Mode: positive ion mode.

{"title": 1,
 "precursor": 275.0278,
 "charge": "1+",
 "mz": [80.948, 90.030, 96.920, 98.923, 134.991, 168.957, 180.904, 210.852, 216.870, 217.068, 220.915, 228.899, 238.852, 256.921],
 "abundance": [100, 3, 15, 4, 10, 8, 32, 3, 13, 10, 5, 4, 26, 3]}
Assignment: Likely inorganic or metal-containing ion. Confidence 0.80. Eluted at 104 s.

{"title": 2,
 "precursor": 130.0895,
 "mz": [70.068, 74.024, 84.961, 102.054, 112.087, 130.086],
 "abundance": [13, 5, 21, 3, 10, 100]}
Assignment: Mass differences fit C2H4O2 to 70.068. No formula scored well. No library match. Eluted at 107 s.

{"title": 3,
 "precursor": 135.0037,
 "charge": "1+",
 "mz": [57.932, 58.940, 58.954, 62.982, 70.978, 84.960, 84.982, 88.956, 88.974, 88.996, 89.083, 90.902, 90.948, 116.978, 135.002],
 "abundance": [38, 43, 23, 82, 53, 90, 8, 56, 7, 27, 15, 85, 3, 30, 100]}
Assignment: Likely inorganic or metal-containing ion. This scan alone may not settle the call. Confidence 0.69. Eluted at 111 s.

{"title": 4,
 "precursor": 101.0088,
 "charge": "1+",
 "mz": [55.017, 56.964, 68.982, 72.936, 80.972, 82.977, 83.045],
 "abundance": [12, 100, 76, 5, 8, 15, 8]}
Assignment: Likely inorganic or metal-containing ion. Confidence 0.80. Eluted at 112 s.

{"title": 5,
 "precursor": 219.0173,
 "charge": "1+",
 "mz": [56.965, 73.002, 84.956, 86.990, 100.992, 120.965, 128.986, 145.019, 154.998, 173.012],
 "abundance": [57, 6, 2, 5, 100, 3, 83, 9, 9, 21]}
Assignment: Reads as calcium adduct ion (CaC6H11O6+). Confidence 0.86. Eluted at 113 s.

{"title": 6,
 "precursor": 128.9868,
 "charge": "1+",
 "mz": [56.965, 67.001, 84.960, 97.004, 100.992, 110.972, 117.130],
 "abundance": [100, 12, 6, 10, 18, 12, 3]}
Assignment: Likely inorganic or metal-containing ion. Confidence 0.80. Eluted at 115 s.

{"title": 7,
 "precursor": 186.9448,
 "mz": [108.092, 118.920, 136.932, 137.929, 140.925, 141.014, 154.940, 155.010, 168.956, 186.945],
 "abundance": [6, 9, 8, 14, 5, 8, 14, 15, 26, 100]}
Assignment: Likely inorganic or metal-containing ion. This scan alone may not settle the call. Confidence 0.69. Eluted at 124 s.

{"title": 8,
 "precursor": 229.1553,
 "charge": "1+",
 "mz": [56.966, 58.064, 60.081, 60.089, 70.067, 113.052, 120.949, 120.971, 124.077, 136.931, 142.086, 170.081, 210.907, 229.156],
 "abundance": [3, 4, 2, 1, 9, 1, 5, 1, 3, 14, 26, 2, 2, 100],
 "annotation": ["", "C3H8N+", "C3H10N+", "", "", "", "", "", "C7H10NO+", "", "C7H12NO2+ loss of C4H9NO", "C8H12NO3+ loss of C3H9N", "", "precursor"]}
Assignment: The ion is C11H21N2O3+. This scan alone may not settle the call. Confidence 0.98. Eluted at 127 s.
Possible structures for C11H20N2O3 [M]+ (probability): Tmap, CC(C(=O)N1CCCC1C(=O)[O-])[N+](C)(C)C 0.30; something else 0.70

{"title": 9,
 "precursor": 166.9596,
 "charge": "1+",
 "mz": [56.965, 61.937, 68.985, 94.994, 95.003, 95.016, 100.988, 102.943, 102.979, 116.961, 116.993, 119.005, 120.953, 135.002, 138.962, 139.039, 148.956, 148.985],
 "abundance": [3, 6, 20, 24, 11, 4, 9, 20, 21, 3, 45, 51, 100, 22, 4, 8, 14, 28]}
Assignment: Likely inorganic or metal-containing ion. This scan alone may not settle the call. Confidence 0.76. Eluted at 129 s.

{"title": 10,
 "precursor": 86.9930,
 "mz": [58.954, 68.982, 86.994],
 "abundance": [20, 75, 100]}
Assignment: Likely inorganic or metal-containing ion. Confidence 0.80. Eluted at 136 s.

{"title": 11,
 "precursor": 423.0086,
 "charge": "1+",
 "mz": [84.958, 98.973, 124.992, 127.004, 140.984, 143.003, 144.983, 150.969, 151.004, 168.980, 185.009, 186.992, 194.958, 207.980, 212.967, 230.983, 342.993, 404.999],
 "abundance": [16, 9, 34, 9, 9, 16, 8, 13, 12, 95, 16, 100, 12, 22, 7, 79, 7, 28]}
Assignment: Likely metal adduct ion. Confidence 0.51. Eluted at 141 s.

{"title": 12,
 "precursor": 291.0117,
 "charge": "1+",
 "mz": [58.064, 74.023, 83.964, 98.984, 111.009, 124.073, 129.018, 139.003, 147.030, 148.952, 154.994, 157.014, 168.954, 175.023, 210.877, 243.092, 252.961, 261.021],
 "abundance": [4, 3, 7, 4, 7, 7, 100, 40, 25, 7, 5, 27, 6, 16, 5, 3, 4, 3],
 "annotation": ["", "", "", "H4O4P+", "C5H3O3+", "", "C5H5O4+", "", "C5H7O5+", "", "", "C6H5O5+", "C2H2O7P+", "", "", "", "", ""]}
Assignment: Likely formula C6H11O11P ([M+H]+, ion C6H12O11P+). Confidence 0.78. Eluted at 145 s.

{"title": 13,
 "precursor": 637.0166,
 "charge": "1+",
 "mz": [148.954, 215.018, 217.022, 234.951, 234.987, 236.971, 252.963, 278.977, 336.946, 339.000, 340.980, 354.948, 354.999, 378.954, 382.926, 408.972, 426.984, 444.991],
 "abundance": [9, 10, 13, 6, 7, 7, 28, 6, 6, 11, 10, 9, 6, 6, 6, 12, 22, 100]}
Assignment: Likely inorganic or metal-containing ion. Confidence 0.80. Eluted at 146 s.

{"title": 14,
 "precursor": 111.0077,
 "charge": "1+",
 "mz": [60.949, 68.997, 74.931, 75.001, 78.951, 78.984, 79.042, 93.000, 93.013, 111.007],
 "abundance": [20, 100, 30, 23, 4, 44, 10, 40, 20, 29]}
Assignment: Ion formula probably C5H3O3+. Possibly formed in the source. Eluted at 147 s.

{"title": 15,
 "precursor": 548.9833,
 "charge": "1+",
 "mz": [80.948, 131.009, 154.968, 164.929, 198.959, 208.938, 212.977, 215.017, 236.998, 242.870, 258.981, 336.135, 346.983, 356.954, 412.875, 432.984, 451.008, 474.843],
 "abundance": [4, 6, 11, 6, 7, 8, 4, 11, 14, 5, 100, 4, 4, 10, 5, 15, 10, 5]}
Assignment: Likely inorganic or metal-containing ion. This scan alone may not settle the call. Confidence 0.73. Eluted at 147 s.

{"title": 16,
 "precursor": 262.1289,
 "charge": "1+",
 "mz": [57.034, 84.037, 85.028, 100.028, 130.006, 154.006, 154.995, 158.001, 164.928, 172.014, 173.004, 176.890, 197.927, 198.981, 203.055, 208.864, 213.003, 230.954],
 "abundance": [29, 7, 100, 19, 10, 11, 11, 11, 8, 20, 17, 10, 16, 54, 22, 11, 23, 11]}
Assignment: Ion formula probably C11H20NO6+. This scan alone may not settle the call. Some main peaks are unassigned, so the spectrum may be mixed. Eluted at 150 s.

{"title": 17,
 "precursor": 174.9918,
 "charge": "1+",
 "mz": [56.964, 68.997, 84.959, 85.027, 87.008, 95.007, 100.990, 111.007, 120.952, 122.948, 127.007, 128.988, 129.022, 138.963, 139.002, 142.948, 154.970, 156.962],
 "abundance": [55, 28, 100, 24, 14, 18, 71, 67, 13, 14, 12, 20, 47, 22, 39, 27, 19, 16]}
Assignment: Mass differences fit C2H2O3 to 100.990. No formula scored well. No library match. Eluted at 155 s.

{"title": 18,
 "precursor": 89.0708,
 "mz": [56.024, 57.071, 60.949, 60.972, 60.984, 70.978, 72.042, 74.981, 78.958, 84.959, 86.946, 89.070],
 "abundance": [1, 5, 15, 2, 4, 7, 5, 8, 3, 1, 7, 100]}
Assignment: Ion formula probably C3H9N2O+. This scan alone may not settle the call. Eluted at 162 s.

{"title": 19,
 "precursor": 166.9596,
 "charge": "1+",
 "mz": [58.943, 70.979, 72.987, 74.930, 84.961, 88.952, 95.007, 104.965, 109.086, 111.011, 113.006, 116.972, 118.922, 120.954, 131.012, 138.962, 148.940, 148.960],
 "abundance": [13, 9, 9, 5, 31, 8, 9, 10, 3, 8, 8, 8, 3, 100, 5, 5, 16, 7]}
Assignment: Likely inorganic or metal-containing ion. This scan alone may not settle the call. Confidence 0.72. Eluted at 163 s.

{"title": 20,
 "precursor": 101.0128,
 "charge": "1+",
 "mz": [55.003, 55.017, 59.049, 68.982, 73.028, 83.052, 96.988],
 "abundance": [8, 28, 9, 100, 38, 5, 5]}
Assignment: No formula scored well. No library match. Eluted at 164 s.

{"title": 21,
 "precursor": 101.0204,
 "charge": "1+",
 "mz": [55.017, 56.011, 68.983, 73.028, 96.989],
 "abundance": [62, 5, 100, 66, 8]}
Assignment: No formula scored well. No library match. Eluted at 165 s.

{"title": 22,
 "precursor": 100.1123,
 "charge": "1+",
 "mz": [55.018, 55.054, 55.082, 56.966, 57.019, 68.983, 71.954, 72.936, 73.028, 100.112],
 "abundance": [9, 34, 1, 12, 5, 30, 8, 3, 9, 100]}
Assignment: The ion is C6H14N+. Eluted at 166 s.

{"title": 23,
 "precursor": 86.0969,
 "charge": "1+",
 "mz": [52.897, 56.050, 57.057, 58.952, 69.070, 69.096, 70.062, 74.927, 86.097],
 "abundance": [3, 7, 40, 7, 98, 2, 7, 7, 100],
 "annotation": ["", "C3H6N+ loss of C2H6", "", "", "C5H9+ loss of NH3", "", "", "", "precursor"]}
Assignment: Likely formula C5H11N ([M+H]+, ion C5H12N+). Confidence 0.79. Eluted at 167 s.

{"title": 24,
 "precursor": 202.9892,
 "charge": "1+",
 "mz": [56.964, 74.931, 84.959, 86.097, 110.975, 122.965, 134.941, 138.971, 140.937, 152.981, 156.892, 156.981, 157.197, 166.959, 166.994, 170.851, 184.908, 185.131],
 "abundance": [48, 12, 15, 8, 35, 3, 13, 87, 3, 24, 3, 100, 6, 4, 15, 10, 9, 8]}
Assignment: Likely inorganic or metal-containing ion. Confidence 0.80. Eluted at 167 s.

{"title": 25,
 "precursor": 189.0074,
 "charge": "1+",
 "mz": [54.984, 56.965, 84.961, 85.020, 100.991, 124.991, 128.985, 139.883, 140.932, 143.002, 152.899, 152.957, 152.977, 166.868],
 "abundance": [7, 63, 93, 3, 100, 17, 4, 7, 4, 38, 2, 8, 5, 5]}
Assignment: Reads as calcium adduct ion (CaC5H9O5+). Confidence 0.86. Eluted at 172 s.

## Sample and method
Organism: Mus musculus
Instrument: 6545 Q-TOF LC/MS
Run details: latitude and longitude as deposited: 40.00 N, 83.02 W; treatment: ARDS, sham treatment; extract: chloroform-methanol-water (1:3:1); material: bronchoalveolar lavage fluid; health: ARDS
Study: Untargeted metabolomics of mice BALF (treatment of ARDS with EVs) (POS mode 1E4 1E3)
